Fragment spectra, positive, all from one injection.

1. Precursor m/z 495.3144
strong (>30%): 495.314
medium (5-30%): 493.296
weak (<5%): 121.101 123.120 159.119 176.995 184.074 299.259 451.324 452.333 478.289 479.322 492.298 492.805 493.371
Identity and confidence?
Best ion formula, uncertain: C29H44NaO5+. This ion alone may not settle the call. It comes off at 6.3 min.

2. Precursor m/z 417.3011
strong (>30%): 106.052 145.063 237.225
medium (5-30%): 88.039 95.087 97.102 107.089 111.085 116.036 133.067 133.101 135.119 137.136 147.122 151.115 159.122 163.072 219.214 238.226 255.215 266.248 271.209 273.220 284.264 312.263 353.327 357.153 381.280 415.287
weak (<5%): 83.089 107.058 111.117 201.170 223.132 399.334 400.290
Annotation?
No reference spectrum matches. No confident formula. Low-mass fragments fit 116.036 C4H6NO3+, 97.102 C7H13+, 95.087 C7H11+, 88.039 C3H6NO2+. It comes off at 6.2 min.

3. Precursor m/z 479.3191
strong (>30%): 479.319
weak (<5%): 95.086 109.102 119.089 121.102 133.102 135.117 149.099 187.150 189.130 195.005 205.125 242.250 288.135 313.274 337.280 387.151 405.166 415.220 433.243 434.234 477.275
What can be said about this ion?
Best ion formula, uncertain: C29H44NaO4+. This ion alone may not settle the call. It comes off at 6.4 min.

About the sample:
Source: Mus musculus
MS platform: maXis
Sample metadata: treatment: Salmonella infection; sex: female; extract: 50% methanol; method: C18 reverse phase, positive ESI, Bruker maXis Impact; time: day 10; health: healthy; material: feces
Title: SEED - Mouse Fecal Samples
